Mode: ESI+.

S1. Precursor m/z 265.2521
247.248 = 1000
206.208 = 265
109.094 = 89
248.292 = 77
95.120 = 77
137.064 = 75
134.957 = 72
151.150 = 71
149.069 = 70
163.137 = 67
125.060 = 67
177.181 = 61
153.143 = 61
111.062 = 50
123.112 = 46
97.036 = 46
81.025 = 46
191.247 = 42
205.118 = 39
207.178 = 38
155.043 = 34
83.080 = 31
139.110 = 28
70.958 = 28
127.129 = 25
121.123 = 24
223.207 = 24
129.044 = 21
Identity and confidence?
Composition C18H33O+; not identified further. This scan alone may not settle the call. Some main peaks are unassigned, so the spectrum may be mixed. RT 22 s.

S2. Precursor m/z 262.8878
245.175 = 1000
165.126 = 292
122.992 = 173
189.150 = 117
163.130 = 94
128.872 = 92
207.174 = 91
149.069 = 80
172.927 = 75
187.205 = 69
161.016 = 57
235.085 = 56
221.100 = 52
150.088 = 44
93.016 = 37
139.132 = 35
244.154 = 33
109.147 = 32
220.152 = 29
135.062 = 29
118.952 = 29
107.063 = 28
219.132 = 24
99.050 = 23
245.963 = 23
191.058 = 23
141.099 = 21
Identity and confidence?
Reads as inorganic or metal-containing ion. This scan alone may not settle the call. (p = 0.78). RT 30 s.

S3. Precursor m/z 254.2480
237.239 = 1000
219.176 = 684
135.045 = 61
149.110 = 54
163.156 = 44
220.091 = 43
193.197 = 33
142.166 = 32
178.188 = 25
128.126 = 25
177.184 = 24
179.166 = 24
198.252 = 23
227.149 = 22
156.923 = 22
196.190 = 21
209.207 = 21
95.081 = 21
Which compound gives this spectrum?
Composition C16H32NO+; not identified further. This scan alone may not settle the call. Some main peaks are unassigned, so the spectrum may be mixed. RT 25 s.

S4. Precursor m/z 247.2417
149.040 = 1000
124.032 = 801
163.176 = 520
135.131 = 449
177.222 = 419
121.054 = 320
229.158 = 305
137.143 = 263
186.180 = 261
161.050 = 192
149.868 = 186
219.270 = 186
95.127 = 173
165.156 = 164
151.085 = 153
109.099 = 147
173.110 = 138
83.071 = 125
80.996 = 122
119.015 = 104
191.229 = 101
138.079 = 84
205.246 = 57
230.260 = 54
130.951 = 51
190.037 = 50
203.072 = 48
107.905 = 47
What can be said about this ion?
Composition C18H31+; not identified further. This scan alone may not settle the call. Some main peaks are unassigned, so the spectrum may be mixed. RT 37 s.

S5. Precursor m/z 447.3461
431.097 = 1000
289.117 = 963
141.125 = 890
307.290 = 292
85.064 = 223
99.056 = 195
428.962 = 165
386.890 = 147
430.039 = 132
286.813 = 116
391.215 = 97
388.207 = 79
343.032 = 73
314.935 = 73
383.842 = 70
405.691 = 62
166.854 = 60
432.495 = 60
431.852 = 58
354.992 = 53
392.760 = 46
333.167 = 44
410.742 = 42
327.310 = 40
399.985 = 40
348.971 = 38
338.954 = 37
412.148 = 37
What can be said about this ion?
Tentative composition C28H47O4+. Some main peaks are unassigned, so the spectrum may be mixed. RT 17 s.

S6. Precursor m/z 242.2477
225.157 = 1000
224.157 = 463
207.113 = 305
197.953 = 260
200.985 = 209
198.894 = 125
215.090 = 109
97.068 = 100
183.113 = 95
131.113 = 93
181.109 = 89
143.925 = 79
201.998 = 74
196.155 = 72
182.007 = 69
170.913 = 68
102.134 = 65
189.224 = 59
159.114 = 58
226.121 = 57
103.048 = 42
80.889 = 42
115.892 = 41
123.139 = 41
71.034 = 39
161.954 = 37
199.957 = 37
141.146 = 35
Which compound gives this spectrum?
Tentative composition C15H32NO+. This scan alone may not settle the call. RT 15 s.

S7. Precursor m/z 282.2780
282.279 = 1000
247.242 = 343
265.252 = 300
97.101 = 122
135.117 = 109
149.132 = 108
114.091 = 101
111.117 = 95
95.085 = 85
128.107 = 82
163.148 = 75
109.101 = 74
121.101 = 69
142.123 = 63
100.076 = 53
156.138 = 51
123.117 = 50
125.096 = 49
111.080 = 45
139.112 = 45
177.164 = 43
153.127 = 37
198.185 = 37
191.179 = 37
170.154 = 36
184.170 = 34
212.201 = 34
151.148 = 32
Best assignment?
A weak lead: FA 18:1 amide, C18H35NO, [M+H]+. (p = 0.61). RT 1 s.
Peak assignments: 95.085: C7H11+; 97.101: C7H13+; 100.076: C5H10NO+; 109.101: C8H13+; 111.080: C7H11O+; 111.117: C8H15+; 114.091: C6H12NO+; 121.101: C9H13+; 123.117: C9H15+; 125.096: C8H13O+; 128.107: C7H14NO+; 135.117: C10H15+; 139.112: C9H15O+; 142.123: C8H16NO+; 149.132: C11H17+; 151.148: C11H19+; 153.127: C10H17O+; 156.138: C9H18NO+; 170.154: C10H20NO+; 184.170: C11H22NO+ loss of C7H14; 198.185: C12H24NO+ loss of C6H12; 212.201: C13H26NO+ loss of C5H10; 247.242: C18H31+ loss of H2O + NH3; 265.252: C18H33O+ loss of NH3; 282.279: C18H36NO+ (precursor)

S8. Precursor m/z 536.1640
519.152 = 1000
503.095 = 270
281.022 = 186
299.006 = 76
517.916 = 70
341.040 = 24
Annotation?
Reads as siloxane background ion. This scan alone may not settle the call. (p = 0.93). RT 31 s.

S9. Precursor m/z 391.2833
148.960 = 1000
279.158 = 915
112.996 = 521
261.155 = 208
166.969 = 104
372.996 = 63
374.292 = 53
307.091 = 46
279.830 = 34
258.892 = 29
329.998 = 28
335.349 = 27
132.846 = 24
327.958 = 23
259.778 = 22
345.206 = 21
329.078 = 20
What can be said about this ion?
Tentative composition C24H39O4+. Some main peaks are unassigned, so the spectrum may be mixed. RT 6 s.

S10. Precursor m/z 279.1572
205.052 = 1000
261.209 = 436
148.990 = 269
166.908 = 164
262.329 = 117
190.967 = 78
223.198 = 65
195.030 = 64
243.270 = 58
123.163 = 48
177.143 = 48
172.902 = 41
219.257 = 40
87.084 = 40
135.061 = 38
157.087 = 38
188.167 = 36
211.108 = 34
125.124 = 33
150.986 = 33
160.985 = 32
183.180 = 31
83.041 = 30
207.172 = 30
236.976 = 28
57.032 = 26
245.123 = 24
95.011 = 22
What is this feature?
Tentative composition C16H23O4+. This scan alone may not settle the call. Some main peaks are unassigned, so the spectrum may be mixed. RT 8 s.

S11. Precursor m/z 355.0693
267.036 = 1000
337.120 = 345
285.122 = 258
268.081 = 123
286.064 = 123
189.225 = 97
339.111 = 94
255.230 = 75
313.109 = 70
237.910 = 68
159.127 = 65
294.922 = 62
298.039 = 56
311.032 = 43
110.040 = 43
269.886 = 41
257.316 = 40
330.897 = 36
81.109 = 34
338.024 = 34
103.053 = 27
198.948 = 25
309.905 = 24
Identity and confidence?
Reads as siloxane background ion. This scan alone may not settle the call. (p = 0.93). RT 13 s.

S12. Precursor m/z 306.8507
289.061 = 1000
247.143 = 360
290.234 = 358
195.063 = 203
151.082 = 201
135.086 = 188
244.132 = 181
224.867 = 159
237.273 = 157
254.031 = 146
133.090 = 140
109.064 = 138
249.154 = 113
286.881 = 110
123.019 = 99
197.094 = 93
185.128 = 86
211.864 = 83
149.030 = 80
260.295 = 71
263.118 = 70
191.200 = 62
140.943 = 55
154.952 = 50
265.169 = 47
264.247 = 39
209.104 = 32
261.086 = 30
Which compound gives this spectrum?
Reads as inorganic or metal-containing ion. This scan alone may not settle the call. (p = 0.73). RT 34 s.

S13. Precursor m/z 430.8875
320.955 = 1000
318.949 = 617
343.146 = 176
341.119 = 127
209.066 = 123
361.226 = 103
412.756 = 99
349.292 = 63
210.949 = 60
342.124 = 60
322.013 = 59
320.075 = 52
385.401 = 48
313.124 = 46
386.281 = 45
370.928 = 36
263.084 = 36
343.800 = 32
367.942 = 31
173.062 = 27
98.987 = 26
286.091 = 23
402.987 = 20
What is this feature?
Reads as inorganic or metal-containing ion. This scan alone may not settle the call. (p = 0.78). RT 27 s.

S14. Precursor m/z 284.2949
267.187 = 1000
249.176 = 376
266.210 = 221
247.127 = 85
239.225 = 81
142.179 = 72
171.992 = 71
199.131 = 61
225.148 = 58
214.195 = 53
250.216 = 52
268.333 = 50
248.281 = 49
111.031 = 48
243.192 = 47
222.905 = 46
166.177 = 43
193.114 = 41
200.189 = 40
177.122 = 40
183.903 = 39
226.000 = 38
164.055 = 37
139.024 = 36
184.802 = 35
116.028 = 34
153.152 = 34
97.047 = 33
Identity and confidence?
Tentative composition C18H38NO+. This scan alone may not settle the call. RT 14 s.

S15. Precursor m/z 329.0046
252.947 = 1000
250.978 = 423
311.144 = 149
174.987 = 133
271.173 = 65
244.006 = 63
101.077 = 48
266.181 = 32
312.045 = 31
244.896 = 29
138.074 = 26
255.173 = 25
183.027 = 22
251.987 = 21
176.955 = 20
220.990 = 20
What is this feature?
Reads as inorganic or metal-containing ion. This scan alone may not settle the call. (p = 0.78). RT 43 s.

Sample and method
Species: Homo sapiens
Acquired on: LTQ Orbitrap Velos
Study design: Human Calu-3 2B4 lung cells were mock-treated or infected with MERS-CoV variants (icMERS, RFP-reporter, and deletion mutants delta16, delta35, delta4b) and sampled over a time course. Lipid extracts were analysed to study the host lipidome response to infection.
This injection: method: lipidomics, positive mode; treatment: MERS-CoV delta4b mutant infection; material: Calu-3 2B4 cells; time: 3 hours
Project: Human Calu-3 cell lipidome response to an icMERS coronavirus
